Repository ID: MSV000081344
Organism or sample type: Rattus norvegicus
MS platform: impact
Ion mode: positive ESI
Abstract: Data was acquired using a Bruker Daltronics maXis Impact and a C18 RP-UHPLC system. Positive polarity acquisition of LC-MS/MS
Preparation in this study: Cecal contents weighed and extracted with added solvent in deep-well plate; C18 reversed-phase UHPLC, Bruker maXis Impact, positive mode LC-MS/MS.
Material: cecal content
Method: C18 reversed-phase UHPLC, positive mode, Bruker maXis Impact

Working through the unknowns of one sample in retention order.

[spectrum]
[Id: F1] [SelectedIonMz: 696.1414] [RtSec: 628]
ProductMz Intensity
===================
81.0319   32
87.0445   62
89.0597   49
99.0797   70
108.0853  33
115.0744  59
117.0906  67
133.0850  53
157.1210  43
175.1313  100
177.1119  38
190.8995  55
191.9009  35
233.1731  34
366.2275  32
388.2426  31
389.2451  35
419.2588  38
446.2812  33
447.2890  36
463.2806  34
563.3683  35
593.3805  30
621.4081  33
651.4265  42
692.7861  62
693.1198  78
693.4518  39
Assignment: By mass alone: 89.0597 C4H9O2+, 87.0445 C4H7O2+. Commonly read as 89.0597 (polyethylene glycol unit), though other structures fit. No confident formula. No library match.

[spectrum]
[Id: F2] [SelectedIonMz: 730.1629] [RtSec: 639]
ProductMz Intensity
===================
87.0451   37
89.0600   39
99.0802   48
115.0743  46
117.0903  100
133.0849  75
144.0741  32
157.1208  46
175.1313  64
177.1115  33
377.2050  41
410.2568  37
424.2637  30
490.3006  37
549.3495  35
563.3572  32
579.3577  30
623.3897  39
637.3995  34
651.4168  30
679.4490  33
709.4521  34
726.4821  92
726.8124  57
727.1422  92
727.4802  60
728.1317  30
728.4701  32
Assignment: By mass alone: 89.0600 C4H9O2+, 87.0451 C4H7O2+. Commonly read as 89.0600 (polyethylene glycol unit), though other structures fit. No confident formula. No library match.

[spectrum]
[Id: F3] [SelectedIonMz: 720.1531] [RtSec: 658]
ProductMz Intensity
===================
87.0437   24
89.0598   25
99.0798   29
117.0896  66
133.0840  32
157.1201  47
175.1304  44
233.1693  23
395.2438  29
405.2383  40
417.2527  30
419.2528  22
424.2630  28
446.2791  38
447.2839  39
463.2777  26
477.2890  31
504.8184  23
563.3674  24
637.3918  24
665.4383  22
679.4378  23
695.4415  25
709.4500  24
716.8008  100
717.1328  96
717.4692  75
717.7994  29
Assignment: By mass alone: 89.0598 C4H9O2+, 87.0437 C4H7O2+. Commonly read as 89.0598 (polyethylene glycol unit), though other structures fit. No confident formula. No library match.

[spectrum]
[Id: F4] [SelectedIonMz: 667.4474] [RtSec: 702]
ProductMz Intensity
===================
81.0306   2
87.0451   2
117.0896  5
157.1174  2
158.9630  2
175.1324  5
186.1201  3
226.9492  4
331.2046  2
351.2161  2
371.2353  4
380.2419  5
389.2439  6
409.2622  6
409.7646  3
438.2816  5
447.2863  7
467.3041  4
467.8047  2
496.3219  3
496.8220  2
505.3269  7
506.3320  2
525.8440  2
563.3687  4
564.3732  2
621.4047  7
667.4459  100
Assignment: Losses from the precursor: C2H6O to 621.4047. By mass alone: 87.0451 C4H7O2+. No confident formula. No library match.

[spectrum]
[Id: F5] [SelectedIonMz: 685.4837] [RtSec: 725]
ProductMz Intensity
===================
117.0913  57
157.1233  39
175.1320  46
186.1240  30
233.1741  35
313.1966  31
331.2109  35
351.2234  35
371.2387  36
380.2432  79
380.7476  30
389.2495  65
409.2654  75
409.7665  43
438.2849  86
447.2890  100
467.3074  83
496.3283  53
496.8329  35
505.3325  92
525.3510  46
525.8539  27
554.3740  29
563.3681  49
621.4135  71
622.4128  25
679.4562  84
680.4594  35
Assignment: By mass alone: 157.1233 C9H17O2+. No confident formula. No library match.

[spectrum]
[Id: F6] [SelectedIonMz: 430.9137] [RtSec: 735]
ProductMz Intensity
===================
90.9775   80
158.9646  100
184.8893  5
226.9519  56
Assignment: Reads as inorganic or metal-containing ion. Confidence 0.80.

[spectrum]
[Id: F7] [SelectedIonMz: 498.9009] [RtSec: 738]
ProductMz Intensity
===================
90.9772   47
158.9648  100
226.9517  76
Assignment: Reads as salt cluster ion (C7H3O10F6Na6+). Confidence 0.96.

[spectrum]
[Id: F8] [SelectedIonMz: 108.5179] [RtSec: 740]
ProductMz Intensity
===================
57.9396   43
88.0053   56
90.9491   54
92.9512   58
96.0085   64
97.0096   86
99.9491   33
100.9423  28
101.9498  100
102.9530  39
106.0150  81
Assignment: Reads as inorganic or metal-containing ion. A better scan would help confirm this. Confidence 0.75.

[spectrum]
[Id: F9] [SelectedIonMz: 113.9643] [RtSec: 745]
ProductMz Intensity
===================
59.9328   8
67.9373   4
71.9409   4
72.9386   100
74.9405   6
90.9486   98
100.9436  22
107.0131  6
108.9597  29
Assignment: Reads as inorganic or metal-containing ion. Confidence 0.80.

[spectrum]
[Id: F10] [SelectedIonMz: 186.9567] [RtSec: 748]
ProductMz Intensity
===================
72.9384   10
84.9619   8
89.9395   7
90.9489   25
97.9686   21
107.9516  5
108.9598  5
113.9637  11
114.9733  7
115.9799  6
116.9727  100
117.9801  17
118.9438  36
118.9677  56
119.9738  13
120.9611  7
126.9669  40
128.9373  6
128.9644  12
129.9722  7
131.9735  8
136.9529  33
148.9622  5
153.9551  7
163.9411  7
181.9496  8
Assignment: Reads as inorganic or metal-containing ion. Confidence 0.80.

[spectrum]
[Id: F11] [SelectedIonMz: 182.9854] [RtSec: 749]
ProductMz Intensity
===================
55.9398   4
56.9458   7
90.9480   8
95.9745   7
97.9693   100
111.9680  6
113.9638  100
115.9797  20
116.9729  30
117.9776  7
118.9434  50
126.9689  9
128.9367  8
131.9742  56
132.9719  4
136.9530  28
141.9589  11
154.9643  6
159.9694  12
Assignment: Reads as inorganic or metal-containing ion. Confidence 0.80.
